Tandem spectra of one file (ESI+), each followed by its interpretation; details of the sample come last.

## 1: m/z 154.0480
108.0444|1.00 (C6H6NO+ (loss of CH2O2)),136.0367|0.52,109.0490|0.15,92.0487|0.11 (C6H6N+ (loss of CH2O3)),137.0363|0.09,109.0783|0.06,72.9116|0.05
Annotation: Best ion formula, uncertain: C7H8NO3+. Possibly formed in the source. (p = 0.68). tR 242 s.

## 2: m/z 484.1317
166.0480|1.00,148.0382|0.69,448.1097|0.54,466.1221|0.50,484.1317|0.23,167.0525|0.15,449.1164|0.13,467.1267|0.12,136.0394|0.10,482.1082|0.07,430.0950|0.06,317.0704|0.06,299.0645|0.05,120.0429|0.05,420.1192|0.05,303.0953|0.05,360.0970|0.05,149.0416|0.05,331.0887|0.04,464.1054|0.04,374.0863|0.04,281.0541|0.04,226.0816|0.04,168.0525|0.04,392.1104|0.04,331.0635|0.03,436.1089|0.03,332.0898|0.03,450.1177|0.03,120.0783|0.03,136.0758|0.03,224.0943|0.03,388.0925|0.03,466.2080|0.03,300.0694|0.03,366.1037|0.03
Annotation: Precursor loses H2O to 466.1221, 2 H2O to 448.1097. Ranked ion formulas (unconfirmed): C21H23N3NaO9+ (93% of fragment height); C23H22N3O9+ (96% of fragment height). tR 246 s.

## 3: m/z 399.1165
228.0627|1.00 (C13H10NO3+ (loss of C7H9NO4)),381.1071|0.88 (C20H17N2O6+ (loss of H2O)),363.0952|0.76 (C20H15N2O5+ (loss of 2 H2O)),246.0737|0.53 (C13H12NO4+ (loss of C7H7NO3)),229.0690|0.29,382.1086|0.25,247.0823|0.20,383.0869|0.20 (C19H15N2O7+ (loss of CH4)),399.1116|0.19,345.0824|0.19,364.0987|0.19,160.0370|0.16 (C9H6NO2+),178.0478|0.16 (C9H8NO3+),180.1006|0.15 (C10H14NO2+),365.0738|0.15 (C19H13N2O6+ (loss of CH6O)),200.0678|0.15 (C12H10NO2+ (loss of C8H9NO5)),129.1021|0.14,120.0813|0.14 (C8H10N+),204.0620|0.12,165.0164|0.12 (C8H5O4+),363.1476|0.12,220.0642|0.11,183.1464|0.10,164.0289|0.10,177.1210|0.10,136.0773|0.09,144.0826|0.09,236.1336|0.09,299.0998|0.09 (C16H15N2O4+ (loss of C4H4O3)),155.0986|0.08,379.1319|0.08,318.0791|0.08,256.0965|0.08 (C15H14NO3+ (loss of C5H5NO4)),159.0851|0.08,230.0483|0.08,331.0679|0.08 (C19H11N2O4+ (loss of CH8O3))
Annotation: Best ion formula, uncertain: C20H19N2O7+. (p = 0.58). tR 247 s.

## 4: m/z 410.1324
374.1115|1.00 (C21H16N3O4+ (loss of 2 H2O)),392.1204|0.76 (C21H18N3O5+ (loss of H2O)),375.1149|0.26,136.0737|0.25 (C8H10NO+),393.1277|0.23,120.0805|0.20 (C8H10N+),410.1331|0.19 (C21H20N3O6+ (precursor)),249.1572|0.13,246.1091|0.12,373.0781|0.10,377.1153|0.08,394.1272|0.08,152.0699|0.07 (C8H10NO2+),167.0870|0.07,180.0628|0.06,205.0976|0.06 (C11H13N2O2+),138.0891|0.06,375.0725|0.06,173.0593|0.05 (C11H9O2+),145.0595|0.05 (C5H9N2O3+),205.0763|0.05 (C14H9N2+),346.0797|0.05 (C19H12N3O4+ (loss of C2H8O2)),167.0666|0.05 (C4H11N2O5+),180.0997|0.05 (C10H14NO2+),217.1241|0.05,227.0402|0.05,367.1909|0.05,108.0773|0.05,166.0853|0.04 (C9H12NO2+),213.0811|0.04,331.0948|0.04,376.1120|0.04,314.1290|0.04 (C20H16N3O+ (loss of CH4O5)),135.0251|0.04,330.0625|0.04,176.0348|0.04
Annotation: Best ion formula, uncertain: C21H20N3O6+. (p = 0.57). tR 248 s.

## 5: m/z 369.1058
333.0848|1.00 (C19H13N2O4+ (loss of 2 H2O)),351.0948|0.64 (C19H15N2O5+ (loss of H2O)),334.0862|0.17,369.1064|0.16 (C19H17N2O6+ (precursor)),352.0990|0.11,335.0921|0.09,289.0935|0.07,353.1045|0.05,305.0887|0.04 (C18H13N2O3+ (loss of CH2O2 + H2O)),110.0716|0.04,153.0374|0.04,367.1664|0.04,367.2268|0.03,122.0941|0.03,244.0746|0.03
Annotation: Likely formula C19H16N2O6 ([M+H]+, ion C19H17N2O6+). (p = 0.81). tR 249 s.

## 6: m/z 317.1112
301.0811|1.00 (C15H13N2O5+ (loss of CH4)),255.0760|0.95 (C14H11N2O3+ (loss of C2H6O2)),227.0789|0.38 (C13H11N2O2+ (loss of C3H6O3)),283.0706|0.27 (C15H11N2O4+ (loss of CH6O)),302.0842|0.17,273.0846|0.17 (C14H13N2O4+ (loss of C2H4O)),184.0620|0.17,199.0865|0.16 (C12H11N2O+ (loss of C4H6O4)),299.1008|0.15 (C16H15N2O4+ (loss of H2O)),241.0550|0.12,261.0896|0.12,276.1100|0.11,146.0606|0.11 (C9H8NO+ (loss of C7H9NO4)),213.0658|0.11 (C12H9N2O2+ (loss of C4H8O3)),196.0916|0.10,171.0898|0.10 (C11H11N2+ (loss of C5H6O5)),123.0408|0.09 (C2H7N2O4+ (loss of C14H10O)),136.0388|0.09 (C7H6NO2+ (loss of C9H11NO3)),130.0654|0.09 (C9H8N+ (loss of C7H9NO5)),225.0982|0.09,138.0603|0.09,175.0887|0.09,133.0599|0.08 (C4H9N2O3+ (loss of C12H8O2)),188.0683|0.08 (C11H10NO2+ (loss of C5H7NO3)),128.0693|0.08 (C6H10NO2+ (loss of C10H7NO3)),284.1304|0.08,173.0959|0.08 (C12H13O+ (loss of C4H4N2O4)),187.0804|0.08,212.0698|0.08 (C13H10NO2+ (loss of C3H7NO3)),243.0805|0.08,300.1189|0.08,120.0814|0.08 (C8H10N+ (loss of C8H7NO5)),213.0987|0.08,228.0822|0.08,121.1039|0.07,164.0737|0.07
Annotation: Best ion formula, uncertain: C16H17N2O5+. (p = 0.74). tR 258 s.

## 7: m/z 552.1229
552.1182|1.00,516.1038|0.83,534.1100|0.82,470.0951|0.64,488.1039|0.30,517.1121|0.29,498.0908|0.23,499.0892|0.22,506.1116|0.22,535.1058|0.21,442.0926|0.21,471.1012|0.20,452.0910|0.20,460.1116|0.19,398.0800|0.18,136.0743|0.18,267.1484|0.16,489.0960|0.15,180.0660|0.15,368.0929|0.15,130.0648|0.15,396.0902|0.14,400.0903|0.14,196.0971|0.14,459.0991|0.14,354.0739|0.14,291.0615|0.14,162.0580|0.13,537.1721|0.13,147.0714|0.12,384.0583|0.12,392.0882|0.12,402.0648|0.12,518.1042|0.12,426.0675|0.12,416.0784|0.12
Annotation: Precursor loses H2O to 534.1100, 2 H2O to 516.1038, 3 H2O to 498.0908, CH2O2 + H2O to 488.1039. Fragments with one fitting formula: 130.0648 C9H8N+. tR 258 s.

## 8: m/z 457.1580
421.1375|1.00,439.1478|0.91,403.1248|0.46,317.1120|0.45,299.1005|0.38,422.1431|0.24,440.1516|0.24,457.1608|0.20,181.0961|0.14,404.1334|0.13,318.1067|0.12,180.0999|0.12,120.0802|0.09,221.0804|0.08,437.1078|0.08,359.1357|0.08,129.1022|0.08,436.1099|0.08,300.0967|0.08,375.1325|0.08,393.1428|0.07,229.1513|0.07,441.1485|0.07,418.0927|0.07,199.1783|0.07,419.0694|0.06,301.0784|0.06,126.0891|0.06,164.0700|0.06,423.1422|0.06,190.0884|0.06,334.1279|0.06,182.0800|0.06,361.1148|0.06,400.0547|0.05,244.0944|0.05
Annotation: Precursor loses H2O to 439.1478, 2 H2O to 421.1375, 3 H2O to 403.1248. Fragments with one fitting formula: 120.0802 C8H10N+. Ranked ion formulas (unconfirmed): C23H25N2O8+ (94% of fragment height). tR 261 s.

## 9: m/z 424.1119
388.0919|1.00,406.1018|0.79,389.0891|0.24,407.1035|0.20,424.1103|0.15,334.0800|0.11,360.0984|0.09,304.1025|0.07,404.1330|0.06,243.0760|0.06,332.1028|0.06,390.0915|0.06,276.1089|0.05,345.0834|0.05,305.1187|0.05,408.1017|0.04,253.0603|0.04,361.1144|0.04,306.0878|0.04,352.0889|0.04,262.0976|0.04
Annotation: Precursor loses H2O to 406.1018, 2 H2O to 388.0919. tR 262 s.

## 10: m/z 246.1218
187.0858|1.00 (C11H11N2O+ (loss of C2H5NO)),159.0904|0.93 (C10H11N2+ (loss of C3H5NO2)),188.0865|0.15,160.0928|0.13,144.0741|0.07,132.0773|0.07 (C4H10N3O2+ (loss of C9H6)),204.1124|0.06 (C11H14N3O+ (loss of C2H2O)),189.0933|0.06,227.0380|0.06,118.0627|0.05,120.0776|0.05,163.1115|0.05 (C11H15O+ (loss of C2HN3O)),183.0361|0.05,157.0781|0.05,202.1288|0.05,159.0498|0.05,188.0411|0.05,161.0288|0.04,105.0600|0.04,199.0341|0.04,204.0210|0.04,143.0953|0.04,172.0932|0.04,175.1150|0.04,175.1350|0.04,237.0869|0.04,130.0671|0.04,125.0592|0.04,148.9863|0.04,213.0712|0.04,206.1237|0.04,116.0518|0.04,163.0383|0.04,209.0630|0.04,74.0773|0.04,170.0576|0.04
Annotation: Likely formula C13H15N3O2 ([M+H]+, ion C13H16N3O2+). (p = 0.86). tR 265 s.
Structure candidates for C13H15N3O2 [M+H]+, most likely first: 4-Acetamidoantipyrine, CC(=O)Nc1c(C)n(C)n(-c2ccccc2)c1=O: 11%; not listed: 89%

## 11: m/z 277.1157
120.0797|1.00 (C8H10N+ (loss of C6H7NO4)),202.1073|0.79,185.1047|0.52 (C12H13N2+ (loss of C2H4O4)),130.0402|0.27,173.1033|0.26,203.1126|0.24,103.0535|0.23 (C8H7+ (loss of C6H10N2O4)),201.0994|0.22 (C12H13N2O+ (loss of C2H4O3)),180.1001|0.16 (C10H14NO2+ (loss of C4H3NO2)),133.0639|0.15 (C9H9O+ (loss of C5H8N2O3)),232.0626|0.15,137.0440|0.14,186.1151|0.14,204.1310|0.14,170.0836|0.14,161.1263|0.13,170.0516|0.12,213.1034|0.12,200.0696|0.12 (C12H10NO2+ (loss of C2H7NO2)),132.1049|0.11,176.1421|0.11,231.1090|0.11,172.0960|0.11 (C8H14NO3+ (loss of C6H3NO)),132.0788|0.11 (C9H10N+ (loss of C5H7NO4)),130.0613|0.10,158.9897|0.10,182.0685|0.10,203.0374|0.10,168.0791|0.10 (C12H10N+ (loss of C2H7NO4)),174.1080|0.10,212.0281|0.10,125.0730|0.10,182.1074|0.10,215.1519|0.10,199.0490|0.09 (C11H7N2O2+ (loss of C3H10O2)),218.0383|0.09
Annotation: Best ion formula, uncertain: C14H17N2O4+. This scan alone may not settle the call. (p = 0.70). tR 268 s.

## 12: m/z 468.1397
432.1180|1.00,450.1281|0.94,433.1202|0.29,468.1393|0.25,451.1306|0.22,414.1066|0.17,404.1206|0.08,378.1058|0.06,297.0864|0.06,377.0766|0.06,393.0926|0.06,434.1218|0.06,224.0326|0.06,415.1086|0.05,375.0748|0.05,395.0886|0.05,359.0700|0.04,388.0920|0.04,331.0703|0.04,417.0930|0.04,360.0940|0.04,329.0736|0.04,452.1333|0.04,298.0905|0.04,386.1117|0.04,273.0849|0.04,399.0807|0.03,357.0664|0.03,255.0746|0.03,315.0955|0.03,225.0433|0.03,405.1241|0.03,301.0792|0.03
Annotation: Precursor loses H2O to 450.1281, 2 H2O to 432.1180, 3 H2O to 414.1066. tR 268 s.

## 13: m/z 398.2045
351.1690|1.00 (C21H23N2O3+ (loss of CH5NO)),398.2054|0.86 (C22H28N3O4+ (precursor)),190.0844|0.79 (C11H12NO2+),259.1065|0.50 (C14H15N2O3+ (loss of C8H13NO)),381.1772|0.35 (C22H25N2O4+ (loss of NH3)),352.1707|0.34,164.0699|0.27 (C9H10NO2+),241.0942|0.25 (C14H13N2O2+ (loss of C8H15NO2)),260.1121|0.21,118.0648|0.19 (C8H8N+),273.1209|0.18 (C15H17N2O3+ (loss of C7H11NO)),354.1919|0.18,138.0903|0.16 (C8H12NO+),201.1014|0.15 (C12H13N2O+ (loss of C10H15NO3)),353.1812|0.15 (C21H25N2O3+ (loss of CH3NO)),191.0865|0.14,199.0855|0.14 (C12H11N2O+ (loss of C10H17NO3)),339.1691|0.09 (C20H23N2O3+ (loss of C2H5NO)),307.1450|0.09 (C19H19N2O2+ (loss of C3H9NO2)),144.0792|0.09 (C10H10N+),146.0945|0.08 (C10H12N+),382.1796|0.08,117.0687|0.08 (C9H9+),363.1678|0.08 (C22H23N2O3+ (loss of H2O + NH3)),255.1118|0.08 (C15H15N2O2+ (loss of C7H13NO2)),361.0800|0.07,242.1007|0.07,131.0715|0.07,295.1790|0.07 (C19H23N2O+ (loss of C3H5NO3)),261.1181|0.07,162.0912|0.06 (C10H12NO+),130.0634|0.06 (C9H8N+),355.1934|0.06,335.1730|0.05 (C21H23N2O2+ (loss of CH5NO2)),186.0776|0.05,245.1324|0.05 (C19H17+ (loss of C3H11N3O4))
Annotation: Likely formula C22H27N3O4 ([M+H]+, ion C22H28N3O4+). This scan alone may not settle the call. (p = 0.81). tR 269 s.

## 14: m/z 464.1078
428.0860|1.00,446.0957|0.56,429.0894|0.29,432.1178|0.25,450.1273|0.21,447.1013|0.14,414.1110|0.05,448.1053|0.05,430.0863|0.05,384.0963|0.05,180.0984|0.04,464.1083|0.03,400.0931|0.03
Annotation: Precursor loses H2O to 446.0957, 2 H2O to 428.0860. Ranked ion formulas (unconfirmed): C20H19FN3O9+ (84% of fragment height). tR 272 s.

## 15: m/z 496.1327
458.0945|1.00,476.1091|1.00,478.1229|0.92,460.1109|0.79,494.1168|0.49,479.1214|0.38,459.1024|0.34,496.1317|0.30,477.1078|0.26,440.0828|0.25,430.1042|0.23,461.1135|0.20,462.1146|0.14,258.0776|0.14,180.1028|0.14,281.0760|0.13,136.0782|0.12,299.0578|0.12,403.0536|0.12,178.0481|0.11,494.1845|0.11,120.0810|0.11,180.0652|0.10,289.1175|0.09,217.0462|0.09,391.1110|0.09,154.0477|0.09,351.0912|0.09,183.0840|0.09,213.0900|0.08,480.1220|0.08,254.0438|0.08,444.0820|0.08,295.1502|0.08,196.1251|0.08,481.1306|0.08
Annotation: Precursor loses H2O to 478.1229, 2 H2O to 460.1109. Fragments with one fitting formula: 120.0810 C8H10N+. tR 272 s.

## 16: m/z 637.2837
327.1321|1.00 (C18H19N2O4+),287.1371|0.90 (C16H19N2O3+),148.0724|0.52,468.2067|0.49,180.0976|0.47 (C5H14N3O4+),305.1811|0.40 (C12H25N4O5+),353.1133|0.35,263.1286|0.35,335.1206|0.34,196.0982|0.33,261.1226|0.32 (C14H17N2O3+),235.0974|0.31 (C14H11N4+),129.0998|0.30,434.2065|0.29 (C25H28N3O4+),215.1398|0.29,194.0833|0.29,494.1894|0.29,140.0670|0.28,313.1171|0.27 (C17H17N2O4+),270.1205|0.26 (C15H16N3O2+),423.0908|0.25 (C20H15N4O7+),136.0769|0.24,469.2037|0.24 (C24H29N4O6+ (loss of C9H12O3)),317.1121|0.23 (C16H17N2O5+),328.1391|0.23 (C15H22NO7+),120.0814|0.23 (C8H10N+),319.1320|0.22 (C21H19O3+),299.1384|0.22 (C17H19N2O3+),167.0831|0.22 (C13H11+),201.1201|0.21,452.2315|0.20 (C29H30N3O2+ (loss of C4H11NO7)),166.0826|0.20,243.1342|0.20 (C11H19N2O4+),302.1096|0.20,417.1801|0.20,142.0808|0.20
Annotation: Likely formula C33H40N4O9 ([M+H]+, ion C33H41N4O9+). This scan alone may not settle the call. (p = 0.84). tR 272 s.

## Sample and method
Source: Homo sapiens
Instrument: maXis
Study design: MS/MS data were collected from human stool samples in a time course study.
This injection: material: stool; method: maXis instrument, MS/MS
Data set: Human Stool Study from Human Stool
